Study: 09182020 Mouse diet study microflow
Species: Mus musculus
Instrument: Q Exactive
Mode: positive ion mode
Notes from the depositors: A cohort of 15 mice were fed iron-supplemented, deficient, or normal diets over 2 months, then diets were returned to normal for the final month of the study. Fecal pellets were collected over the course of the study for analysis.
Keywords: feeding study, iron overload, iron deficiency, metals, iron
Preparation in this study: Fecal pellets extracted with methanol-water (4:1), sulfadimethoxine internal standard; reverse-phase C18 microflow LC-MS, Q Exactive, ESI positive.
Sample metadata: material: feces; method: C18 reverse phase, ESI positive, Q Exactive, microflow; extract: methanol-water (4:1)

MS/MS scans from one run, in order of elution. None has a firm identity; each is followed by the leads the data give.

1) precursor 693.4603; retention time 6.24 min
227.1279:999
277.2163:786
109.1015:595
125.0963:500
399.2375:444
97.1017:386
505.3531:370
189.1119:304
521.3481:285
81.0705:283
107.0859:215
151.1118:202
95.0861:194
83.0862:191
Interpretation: Ranked ion formulas (unconfirmed): C38H66N2O7P+ (91% of fragment height). Top candidate: [M+H]+ of C38H65N2O7P. Under C38H66N2O7P+: main product ions: 277.2163 C18H29O2+, 227.1279 C12H19O4+, 189.1119 C9H17O4+, 151.1118 C10H15O+, 125.0963 C8H13O+, 109.1015 C8H13+, 107.0859 C8H11+, 97.1017 C7H13+, 95.0861 C7H11+, 83.0862 C6H11+, 81.0705 C6H9+.

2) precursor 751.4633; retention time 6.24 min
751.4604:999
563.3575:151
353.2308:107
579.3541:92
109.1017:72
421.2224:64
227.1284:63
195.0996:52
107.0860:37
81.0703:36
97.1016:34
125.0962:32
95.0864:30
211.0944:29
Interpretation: Low-mass fragments fit 125.0962 C8H13O+, 109.1017 C8H13+, 107.0860 C8H11+, 97.1016 C7H13+, 81.0703 C6H9+.

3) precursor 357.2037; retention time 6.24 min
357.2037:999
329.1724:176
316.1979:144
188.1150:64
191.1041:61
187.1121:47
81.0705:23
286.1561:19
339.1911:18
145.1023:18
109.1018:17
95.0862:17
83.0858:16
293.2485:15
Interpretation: Ion formula probably C20H30NaO4+. This spectrum alone may not be enough to confirm it.
Annotated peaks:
- 357.2037: C20H30NaO4+ (precursor)
- 329.1724: C18H26NaO4+ (loss of C2H4)
- 191.1041: C10H16NaO2+ (loss of C10H14O2)
- 187.1121: C13H15O+ (loss of C7H15NaO3)
- 145.1023: C11H13+
- 109.1018: C8H13+
- 95.0862: C7H11+
- 83.0858: C6H11+
- 81.0705: C6H9+
Structure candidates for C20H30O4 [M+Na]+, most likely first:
- 0.13 CC=C(C)C(=O)OC1C=C(C(=O)O)CCC=C(C)CCCC1(C)C
- 0.04 Lapidine, CC=C(C)C(=O)OC1CC(C)=CC(=O)C2(C)CCC(O)(C(C)C)C12
- 0.83 none of these

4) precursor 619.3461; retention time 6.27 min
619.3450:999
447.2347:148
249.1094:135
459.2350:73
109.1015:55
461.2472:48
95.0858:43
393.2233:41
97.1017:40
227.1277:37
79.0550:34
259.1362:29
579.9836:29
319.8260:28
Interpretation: Low-mass fragments fit 109.1015 C8H13+, 97.1017 C7H13+, 95.0858 C7H11+.

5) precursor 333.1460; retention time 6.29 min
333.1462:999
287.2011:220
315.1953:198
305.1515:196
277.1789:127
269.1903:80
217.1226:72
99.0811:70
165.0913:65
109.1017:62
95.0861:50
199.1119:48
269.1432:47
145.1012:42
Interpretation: Ion formula C20H22NaO3+; adduct and structure open. Another ion of the same compound would help confirm this.
Annotated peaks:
- 333.1462: C20H22NaO3+ (precursor)
- 305.1515: C19H22NaO2+ (loss of CO)
- 217.1226: C14H17O2+ (loss of C6H5NaO)
- 199.1119: C14H15O+ (loss of C6H7NaO2)
- 165.0913: C10H13O2+ (loss of C10H9NaO)
- 145.1012: C11H13+ (loss of C9H9NaO3)
- 109.1017: C8H13+
- 99.0811: C6H11O+
- 95.0861: C7H11+

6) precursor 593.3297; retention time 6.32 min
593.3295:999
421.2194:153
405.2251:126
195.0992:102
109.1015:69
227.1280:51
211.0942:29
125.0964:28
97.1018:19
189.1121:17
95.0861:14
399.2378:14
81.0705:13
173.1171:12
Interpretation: Ion formula probably C30H50NaO10+.
Annotated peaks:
- 593.3295: C30H50NaO10+ (precursor)
- 421.2194: C21H34NaO7+ (loss of C9H16O3)
- 405.2251: C21H34NaO6+ (loss of C9H16O4)
- 399.2378: C21H35O7+ (loss of C9H15NaO3)
- 227.1280: C12H19O4+
- 211.0942: C9H16NaO4+
- 195.0992: C9H16NaO3+
- 189.1121: C9H17O4+
- 173.1171: C9H17O3+
- 125.0964: C8H13O+
- 109.1015: C8H13+
- 97.1018: C7H13+
- 95.0861: C7H11+
- 81.0705: C6H9+

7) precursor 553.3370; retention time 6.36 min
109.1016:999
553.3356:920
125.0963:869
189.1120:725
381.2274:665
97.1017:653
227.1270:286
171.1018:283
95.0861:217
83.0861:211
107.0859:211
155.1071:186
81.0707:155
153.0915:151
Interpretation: Ion formula probably C30H49O9+.
Annotated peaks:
- 553.3356: C30H49O9+ (precursor)
- 381.2274: C21H33O6+ (loss of C9H16O3)
- 189.1120: C9H17O4+
- 171.1018: C9H15O3+
- 155.1071: C9H15O2+
- 153.0915: C9H13O2+
- 125.0963: C8H13O+
- 109.1016: C8H13+
- 107.0859: C8H11+
- 97.1017: C7H13+
- 95.0861: C7H11+
- 83.0861: C6H11+
- 81.0707: C6H9+

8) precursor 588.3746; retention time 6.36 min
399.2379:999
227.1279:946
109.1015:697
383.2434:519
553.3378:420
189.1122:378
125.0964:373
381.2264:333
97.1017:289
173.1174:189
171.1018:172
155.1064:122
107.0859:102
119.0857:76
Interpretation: Ion formula probably C30H54NO10+.
Annotated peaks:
- 553.3378: C30H49O9+ (loss of H2O + NH3)
- 399.2379: C21H35O7+ (loss of C9H19NO3)
- 383.2434: C21H35O6+
- 227.1279: C12H19O4+
- 189.1122: C9H17O4+
- 173.1174: C9H17O3+
- 171.1018: C9H15O3+
- 155.1064: C9H15O2+
- 125.0964: C8H13O+
- 119.0857: C9H11+
- 109.1015: C8H13+
- 107.0859: C8H11+
- 97.1017: C7H13+

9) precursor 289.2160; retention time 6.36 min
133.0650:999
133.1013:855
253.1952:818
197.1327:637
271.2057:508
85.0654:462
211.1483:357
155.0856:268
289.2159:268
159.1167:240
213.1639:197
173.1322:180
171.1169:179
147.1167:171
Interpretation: Likely formula C19H28O2 ([M+H]+, ion C19H29O2+).
Annotated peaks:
- 289.2159: C19H29O2+ (precursor)
- 271.2057: C19H27O+ (loss of H2O)
- 253.1952: C19H25+ (loss of 2 H2O)
- 213.1639: C16H21+ (loss of C3H8O2)
- 211.1483: C16H19+ (loss of C3H10O2)
- 173.1322: C13H17+ (loss of C6H12O2)
- 171.1169: C13H15+ (loss of C6H14O2)
- 159.1167: C12H15+ (loss of C7H14O2)
- 155.0856: C12H11+ (loss of C7H18O2)
- 147.1167: C11H15+ (loss of C8H14O2)
- 133.1013: C10H13+ (loss of C9H16O2)
- 133.0650: C9H9O+ (loss of C10H20O)
- 85.0654: C5H9O+

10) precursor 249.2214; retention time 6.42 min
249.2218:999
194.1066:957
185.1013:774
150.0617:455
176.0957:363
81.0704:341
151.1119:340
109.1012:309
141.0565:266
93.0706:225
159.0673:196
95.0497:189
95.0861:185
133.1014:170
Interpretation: Ion formula C17H29O+; adduct and structure open.

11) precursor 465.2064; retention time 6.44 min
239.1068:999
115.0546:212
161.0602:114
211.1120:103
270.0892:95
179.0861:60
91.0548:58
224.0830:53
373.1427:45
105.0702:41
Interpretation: Ranked ion formulas (unconfirmed): C31H29O4+ (90% of fragment height). Top candidate: [M+H]+ of C31H28O4. Under C31H29O4+: assigned ions: 239.1068 C16H15O2+, 211.1120 C15H15O+, 179.0861 C14H11+, 161.0602 C10H9O2+, 115.0546 C9H7+, 105.0702 C8H9+, 91.0548 C7H7+.

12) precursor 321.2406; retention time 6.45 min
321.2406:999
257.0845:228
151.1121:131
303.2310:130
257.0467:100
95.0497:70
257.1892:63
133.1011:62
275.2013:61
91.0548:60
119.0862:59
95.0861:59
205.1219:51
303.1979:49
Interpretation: Ion formula probably C18H34NaO3+. Another ion of the same compound would help confirm this.
Annotated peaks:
- 321.2406: C18H34NaO3+ (precursor)
- 303.2310: C18H32NaO2+ (loss of H2O)
- 151.1121: C10H15O+ (loss of C8H19NaO2)
- 133.1011: C10H13+ (loss of C8H21NaO3)
- 119.0862: C9H11+
- 95.0861: C7H11+
- 95.0497: C6H7O+
- 91.0548: C7H7+

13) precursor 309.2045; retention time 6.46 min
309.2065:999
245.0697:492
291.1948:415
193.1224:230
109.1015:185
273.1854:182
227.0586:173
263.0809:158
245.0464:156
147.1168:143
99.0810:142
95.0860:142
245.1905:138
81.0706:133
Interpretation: Mass differences fit H2O to 291.1948. Low-mass fragments fit 147.1168 C11H15+, 109.1015 C8H13+, 99.0810 C6H11O+, 95.0860 C7H11+.

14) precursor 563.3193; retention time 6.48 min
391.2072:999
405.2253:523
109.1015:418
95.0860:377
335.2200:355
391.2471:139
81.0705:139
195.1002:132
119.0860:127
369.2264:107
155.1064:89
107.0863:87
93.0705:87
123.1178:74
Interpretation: Low-mass fragments fit 119.0860 C9H11+, 109.1015 C8H13+, 95.0860 C7H11+, 93.0705 C7H9+, 81.0705 C6H9+.

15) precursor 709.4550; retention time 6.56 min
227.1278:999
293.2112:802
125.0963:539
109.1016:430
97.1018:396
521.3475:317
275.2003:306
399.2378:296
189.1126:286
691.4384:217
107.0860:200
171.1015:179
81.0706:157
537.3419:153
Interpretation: Low-mass fragments fit 171.1015 C9H15O3+, 125.0963 C8H13O+, 109.1016 C8H13+, 107.0860 C8H11+, 97.1018 C7H13+. Ranked ion formulas (unconfirmed): C38H66N2O8P+ (86% of fragment height).

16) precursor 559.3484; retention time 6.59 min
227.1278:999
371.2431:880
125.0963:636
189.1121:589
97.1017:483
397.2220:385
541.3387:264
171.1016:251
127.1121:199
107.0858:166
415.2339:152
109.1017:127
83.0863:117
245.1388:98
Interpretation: Ion formula probably C29H51O10+.
Annotated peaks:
- 541.3387: C29H49O9+ (loss of H2O)
- 415.2339: C21H35O8+ (loss of C8H16O2)
- 397.2220: C21H33O7+ (loss of C8H18O3)
- 371.2431: C20H35O6+ (loss of C9H16O4)
- 245.1388: C12H21O5+
- 227.1278: C12H19O4+
- 189.1121: C9H17O4+
- 171.1016: C9H15O3+
- 127.1121: C8H15O+
- 125.0963: C8H13O+
- 109.1017: C8H13+
- 107.0858: C8H11+
- 97.1017: C7H13+
- 83.0863: C6H11+

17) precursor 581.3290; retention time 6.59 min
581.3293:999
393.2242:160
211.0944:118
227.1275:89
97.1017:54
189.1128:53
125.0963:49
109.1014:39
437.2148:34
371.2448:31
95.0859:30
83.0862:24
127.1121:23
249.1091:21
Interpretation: Ion formula C29H50NaO10+; adduct and structure open.
Annotated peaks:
- 581.3293: C29H50NaO10+ (precursor)
- 437.2148: C21H34NaO8+ (loss of C8H16O2)
- 227.1275: C12H19O4+
- 211.0944: C9H16NaO4+
- 189.1128: C9H17O4+
- 127.1121: C8H15O+
- 125.0963: C8H13O+
- 109.1014: C8H13+
- 97.1017: C7H13+
- 95.0859: C7H11+
- 83.0862: C6H11+

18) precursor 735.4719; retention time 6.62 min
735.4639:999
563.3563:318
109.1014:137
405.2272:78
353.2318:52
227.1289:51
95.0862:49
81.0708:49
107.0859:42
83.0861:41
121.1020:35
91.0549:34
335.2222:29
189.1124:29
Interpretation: Low-mass fragments fit 109.1014 C8H13+, 107.0859 C8H11+, 95.0862 C7H11+, 91.0549 C7H7+, 83.0861 C6H11+.

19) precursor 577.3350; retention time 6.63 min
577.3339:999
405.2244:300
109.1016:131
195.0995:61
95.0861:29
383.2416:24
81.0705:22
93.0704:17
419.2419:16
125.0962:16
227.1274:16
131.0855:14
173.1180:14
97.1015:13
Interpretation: Ion formula C30H50NaO9+; adduct and structure open.

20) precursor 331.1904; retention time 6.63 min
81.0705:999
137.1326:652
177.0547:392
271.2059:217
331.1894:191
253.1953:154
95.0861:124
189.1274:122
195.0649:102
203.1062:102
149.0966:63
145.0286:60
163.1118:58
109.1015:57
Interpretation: Likely COc1cc(C=CC(=O)OC2CC3CCC2(C)C3(C)C)ccc1O or a close isomer (C20H26O4, [M+H]+).
Annotated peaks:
- 331.1894: C20H27O4+ (precursor)
- 253.1953: C19H25+ (loss of CH2O4)
- 203.1062: C13H15O2+ (loss of C7H12O2)
- 195.0649: C10H11O4+ (loss of C10H16)
- 189.1274: C13H17O+ (loss of C7H10O3)
- 177.0547: C10H9O3+ (loss of C10H18O)
- 163.1118: C11H15O+ (loss of C9H12O3)
- 149.0966: C10H13O+ (loss of C10H14O3)
- 145.0286: C9H5O2+ (loss of C11H22O2)
- 137.1326: C10H17+ (loss of C10H10O4)
- 109.1015: C8H13+
- 95.0861: C7H11+
- 81.0705: C6H9+

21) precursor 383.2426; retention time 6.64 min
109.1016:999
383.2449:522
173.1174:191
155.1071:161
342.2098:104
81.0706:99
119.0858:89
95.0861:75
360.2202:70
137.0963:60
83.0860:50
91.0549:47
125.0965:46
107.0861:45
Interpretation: Ion formula probably C21H35O6+. This spectrum alone may not be enough to confirm it.
Annotated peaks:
- 383.2449: C21H35O6+ (precursor)
- 173.1174: C9H17O3+
- 155.1071: C9H15O2+
- 137.0963: C9H13O+
- 125.0965: C8H13O+
- 119.0858: C9H11+
- 109.1016: C8H13+
- 107.0861: C8H11+
- 95.0861: C7H11+
- 91.0549: C7H7+
- 83.0860: C6H11+
- 81.0706: C6H9+

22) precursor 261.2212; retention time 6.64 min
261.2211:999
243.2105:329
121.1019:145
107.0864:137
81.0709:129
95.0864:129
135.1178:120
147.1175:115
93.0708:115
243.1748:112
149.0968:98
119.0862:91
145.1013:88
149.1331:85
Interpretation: A weak lead: FA 18:3, C18H30O2, [M+H-H2O]+.
Annotated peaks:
- 261.2211: C18H29O+ (precursor)
- 243.2105: C18H27+ (loss of H2O)
- 149.1331: C11H17+ (loss of C7H12O)
- 149.0968: C10H13O+ (loss of C8H16)
- 147.1175: C11H15+ (loss of C7H14O)
- 145.1013: C11H13+ (loss of C7H16O)
- 135.1178: C10H15+ (loss of C8H14O)
- 121.1019: C9H13+ (loss of C9H16O)
- 119.0862: C9H11+ (loss of C9H18O)
- 107.0864: C8H11+ (loss of C10H18O)
- 95.0864: C7H11+ (loss of C11H18O)
- 93.0708: C7H9+ (loss of C11H20O)
- 81.0709: C6H9+ (loss of C12H20O)

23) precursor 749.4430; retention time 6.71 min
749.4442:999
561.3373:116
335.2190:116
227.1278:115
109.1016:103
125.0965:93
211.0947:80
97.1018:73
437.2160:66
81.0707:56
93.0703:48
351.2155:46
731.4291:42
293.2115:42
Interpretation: Low-mass fragments fit 125.0965 C8H13O+, 109.1016 C8H13+, 97.1018 C7H13+, 93.0703 C7H9+.

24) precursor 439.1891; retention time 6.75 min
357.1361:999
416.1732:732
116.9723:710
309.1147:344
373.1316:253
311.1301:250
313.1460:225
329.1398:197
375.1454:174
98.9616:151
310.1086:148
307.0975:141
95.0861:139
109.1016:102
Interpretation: Low-mass fragments fit 109.1016 C8H13+, 95.0861 C7H11+.

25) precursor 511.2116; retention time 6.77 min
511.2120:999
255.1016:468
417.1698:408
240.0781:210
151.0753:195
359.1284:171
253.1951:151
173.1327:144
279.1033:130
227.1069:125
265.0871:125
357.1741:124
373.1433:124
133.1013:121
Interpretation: Likely COc1cc(C=Cc2ccc3c(c2)C(c2cc(OC)cc(OC)c2)C(c2ccc(O)cc2)O3)cc(OC)c1 or a close isomer (C32H30O6, [M+H]+).
Annotated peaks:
- 511.2120: C32H31O6+ (precursor)
- 417.1698: C26H25O5+ (loss of C6H6O)
- 373.1433: C24H21O4+ (loss of C8H10O2)
- 359.1284: C23H19O4+ (loss of C9H12O2)
- 265.0871: C17H13O3+
- 255.1016: C16H15O3+
- 240.0781: C15H12O3+•
- 227.1069: C15H15O2+
- 173.1327: C13H17+
- 151.0753: C9H11O2+
- 133.1013: C10H13+
Structure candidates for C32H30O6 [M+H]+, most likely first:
- 0.45 COc1cc(C=Cc2ccc3c(c2)C(c2cc(OC)cc(OC)c2)C(c2ccc(O)cc2)O3)cc(OC)c1
- 0.04 COc1ccc(C=Cc2ccc3c(c2)C(c2ccc(OC)c(OC)c2)C(c2ccc(O)cc2)O3)cc1OC
- 0.04 COc1cc(C=Cc2ccc3c(c2)C(c2ccc(O)cc2)C(c2cc(OC)cc(OC)c2)O3)cc(OC)c1 (in silico)
- 0.47 none of these

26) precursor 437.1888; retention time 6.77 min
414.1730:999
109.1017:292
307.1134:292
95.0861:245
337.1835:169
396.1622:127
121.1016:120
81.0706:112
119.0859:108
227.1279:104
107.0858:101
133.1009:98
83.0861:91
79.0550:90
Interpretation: Low-mass fragments fit 121.1016 C9H13+, 119.0859 C9H11+, 109.1017 C8H13+, 107.0858 C8H11+, 95.0861 C7H11+, 83.0861 C6H11+.

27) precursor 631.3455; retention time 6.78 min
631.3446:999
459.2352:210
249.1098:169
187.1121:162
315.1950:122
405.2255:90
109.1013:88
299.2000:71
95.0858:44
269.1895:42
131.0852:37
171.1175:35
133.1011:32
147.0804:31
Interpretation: Low-mass fragments fit 171.1175 C13H15+, 147.0804 C10H11O+, 133.1011 C10H13+, 109.1013 C8H13+, 95.0858 C7H11+.

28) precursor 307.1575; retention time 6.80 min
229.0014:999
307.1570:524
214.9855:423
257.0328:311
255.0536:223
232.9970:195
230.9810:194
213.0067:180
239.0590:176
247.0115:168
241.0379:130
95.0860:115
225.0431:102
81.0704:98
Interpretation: Low-mass fragments fit 95.0860 C7H11+, 81.0704 C6H9+.

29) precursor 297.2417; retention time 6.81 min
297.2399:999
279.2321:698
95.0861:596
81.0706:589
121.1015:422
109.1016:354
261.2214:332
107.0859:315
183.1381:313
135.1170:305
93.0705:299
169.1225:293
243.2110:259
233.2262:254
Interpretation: Mass differences fit H2O to 279.2321, 2 H2O to 261.2214, 3 H2O to 243.2110, CH2O2 + H2O to 233.2262. Low-mass fragments fit 169.1225 C10H17O2+, 135.1170 C10H15+, 121.1015 C9H13+, 109.1016 C8H13+, 107.0859 C8H11+, 95.0861 C7H11+, 93.0705 C7H9+.
